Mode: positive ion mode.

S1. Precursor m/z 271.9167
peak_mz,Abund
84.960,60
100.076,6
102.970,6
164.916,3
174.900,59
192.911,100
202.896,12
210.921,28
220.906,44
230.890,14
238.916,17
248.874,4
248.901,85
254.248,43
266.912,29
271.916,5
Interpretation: Likely inorganic or metal-containing ion. Elutes at 13.1 min.

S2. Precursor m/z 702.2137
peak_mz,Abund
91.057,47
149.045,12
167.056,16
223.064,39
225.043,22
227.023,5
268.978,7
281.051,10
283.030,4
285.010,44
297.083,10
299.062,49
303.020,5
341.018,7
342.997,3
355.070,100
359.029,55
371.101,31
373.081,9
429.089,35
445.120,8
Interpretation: Likely siloxane background ion. Elutes at 11.7 min.

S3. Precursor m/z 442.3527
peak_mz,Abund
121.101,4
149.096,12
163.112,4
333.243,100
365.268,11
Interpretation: Best ion formula, uncertain: C25H48NO5+. This ion alone may not settle the call. Much of the strong signal is not assigned to this ion. Elutes at 11.0 min.

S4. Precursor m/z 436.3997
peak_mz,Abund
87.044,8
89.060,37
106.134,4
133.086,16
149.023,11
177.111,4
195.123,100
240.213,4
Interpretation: [M+NH4]+ of C24H50O5; a weak lead is 2-[2-[2-(2-hexadecoxyethoxy)ethoxy]ethoxy]ethanol, CCCCCCCCCCCCCCCCOCCOCCOCCOCCO or something close to it. Elutes at 11.1 min.
Structure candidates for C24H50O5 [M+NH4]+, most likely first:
  2-[2-[2-(2-hexadecoxyethoxy)ethoxy]ethoxy]ethanol, CCCCCCCCCCCCCCCCOCCOCCOCCOCCO: 51%
  not listed: 49%
Peaks:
  87.044: C4H7O2+
  195.123: C8H19O5+

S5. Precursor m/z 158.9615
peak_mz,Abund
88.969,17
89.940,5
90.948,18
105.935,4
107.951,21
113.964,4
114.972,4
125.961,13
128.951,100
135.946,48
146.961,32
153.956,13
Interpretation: Likely inorganic or metal-containing ion. Elutes at 13.4 min.

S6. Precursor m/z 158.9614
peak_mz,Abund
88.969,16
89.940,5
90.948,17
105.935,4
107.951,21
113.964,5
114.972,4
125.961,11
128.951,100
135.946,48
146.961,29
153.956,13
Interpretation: Likely inorganic or metal-containing ion. Elutes at 13.9 min.

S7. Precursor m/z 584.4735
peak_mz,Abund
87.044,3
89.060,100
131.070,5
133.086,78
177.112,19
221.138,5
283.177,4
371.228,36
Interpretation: [M+NH4]+ of C30H62O9; a weak lead is CCCCCCCCCCCCCCOCCOCCOCCOCCOCCOCCOCCOCCO or something close to it. Elutes at 11.1 min.
Structure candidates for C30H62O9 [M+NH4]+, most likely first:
  CCCCCCCCCCCCCCOCCOCCOCCOCCOCCOCCOCCOCCO: 60%
  not listed: 40%
Peaks:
  89.060: C4H9O2+
  131.070: C6H11O3+
  133.086: C6H13O3+
  177.112: C8H17O4+
  221.138: C10H21O5+
  371.228: C16H35O9+

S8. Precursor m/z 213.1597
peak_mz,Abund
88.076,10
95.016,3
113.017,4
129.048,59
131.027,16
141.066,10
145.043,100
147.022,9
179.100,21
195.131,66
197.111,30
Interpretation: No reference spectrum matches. No formula scored well. Fragments with one fitting formula: 141.066 C6H9N2O2+, 88.076 C4H10NO+. Elutes at 13.0 min.

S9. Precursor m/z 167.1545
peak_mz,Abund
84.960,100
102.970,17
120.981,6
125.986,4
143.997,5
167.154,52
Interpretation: Best ion formula, uncertain: C10H19N2+. The call may need more than this one scan. Much of the strong signal is not assigned to this ion. Elutes at 13.2 min.

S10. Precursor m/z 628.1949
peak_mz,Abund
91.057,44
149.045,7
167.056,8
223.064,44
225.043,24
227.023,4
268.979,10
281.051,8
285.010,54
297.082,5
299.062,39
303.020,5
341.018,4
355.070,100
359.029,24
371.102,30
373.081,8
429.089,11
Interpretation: Likely siloxane background ion. Elutes at 11.3 min.

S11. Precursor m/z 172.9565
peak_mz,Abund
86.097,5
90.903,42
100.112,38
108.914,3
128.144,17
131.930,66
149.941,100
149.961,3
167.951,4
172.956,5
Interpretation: Reads as iron adduct ion (FeC4H6N2Cl+). Elutes at 13.1 min.

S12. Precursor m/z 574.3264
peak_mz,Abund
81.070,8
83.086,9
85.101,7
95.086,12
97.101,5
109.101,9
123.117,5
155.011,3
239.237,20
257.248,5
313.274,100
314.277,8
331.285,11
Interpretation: A weak lead: SQMG 16:0, C25H48O11S, [M+NH4]+. Elutes at 13.0 min.
Peaks:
  81.070: C6H9+
  83.086: C6H11+
  85.101: C6H13+
  95.086: C7H11+
  97.101: C7H13+
  109.101: C8H13+
  123.117: C9H15+
  239.237: C16H31O+
  257.248: C16H33O2+
  313.274: C19H37O3+
  331.285: C19H39O4+

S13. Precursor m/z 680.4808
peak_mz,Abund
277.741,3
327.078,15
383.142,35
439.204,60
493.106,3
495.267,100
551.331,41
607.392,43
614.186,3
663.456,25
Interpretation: Likely Tris(2,4-di-tert-butylphenyl)phosphate, CC(C)(C)c1ccc(OP(=O)(Oc2ccc(C(C)(C)C)cc2C(C)(C)C)Oc2ccc(C(C)(C)C)cc2C(C)(C)C)c(C(C)(C)C)c1 (C42H63O4P, [M+NH4]+). Elutes at 12.5 min.
Structure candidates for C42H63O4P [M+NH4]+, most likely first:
  Tris(2,4-di-tert-butylphenyl)phosphate, CC(C)(C)c1ccc(OP(=O)(Oc2ccc(C(C)(C)C)cc2C(C)(C)C)Oc2ccc(C(C)(C)C)cc2C(C)(C)C)c(C(C)(C)C)c1: 84%
  not listed: 16%
Peaks:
  327.078: C18H16O4P+
  383.142: C22H24O4P+
  439.204: C26H32O4P+
  495.267: C30H40O4P+
  551.331: C34H48O4P+
  607.392: C38H56O4P+ (loss of C4H11N)
  663.456: C42H64O4P+ (loss of NH3)

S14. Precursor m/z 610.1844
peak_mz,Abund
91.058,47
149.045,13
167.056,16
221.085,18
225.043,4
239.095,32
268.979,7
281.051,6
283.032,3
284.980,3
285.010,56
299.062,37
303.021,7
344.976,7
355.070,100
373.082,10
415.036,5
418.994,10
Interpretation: Likely siloxane background ion. Elutes at 11.7 min.

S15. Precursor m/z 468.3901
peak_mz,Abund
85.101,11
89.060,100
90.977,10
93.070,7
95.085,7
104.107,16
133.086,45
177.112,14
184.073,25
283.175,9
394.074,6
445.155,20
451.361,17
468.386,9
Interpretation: [M+NH4]+ of C24H50O7; a weak lead is Hexaethylene glycol monododecyl ether, CCCCCCCCCCCCOCCOCCOCCOCCOCCOCCO or something close to it. A better scan would help confirm this. Elutes at 13.0 min.
Structure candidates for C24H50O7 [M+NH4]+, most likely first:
  Hexaethylene glycol monododecyl ether, CCCCCCCCCCCCOCCOCCOCCOCCOCCOCCO: 51%
  not listed: 49%
Peaks:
  85.101: C6H13+
  93.070: C7H9+
  95.085: C7H11+
  283.175: C12H27O7+
  468.386: C24H54NO7+ precursor

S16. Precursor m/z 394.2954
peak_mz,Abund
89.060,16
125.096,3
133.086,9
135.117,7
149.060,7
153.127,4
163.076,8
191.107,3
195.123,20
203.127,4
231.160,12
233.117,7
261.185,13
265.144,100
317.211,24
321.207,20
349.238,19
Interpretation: Likely formula C23H36O4 ([M+NH4]+, ion C23H40NO4+). Elutes at 11.0 min.
Peaks:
  135.117: C10H15+
  149.060: C9H9O2+
  153.127: C10H17O+
  163.076: C10H11O2+
  231.160: C12H23O4+
  261.185: C17H25O2+
  265.144: C15H21O4+
  317.211: C20H29O3+ (loss of C3H11NO)
  321.207: C19H29O4+ (loss of C4H11N)
  349.238: C21H33O4+ (loss of C2H7N)

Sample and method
Source given for the study: Ocean Environmental Samples
Mass spectrometer: Q Exactive
Sample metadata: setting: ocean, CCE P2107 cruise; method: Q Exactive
Project: 220420 CCEP2107JA EnvMetabOrbi
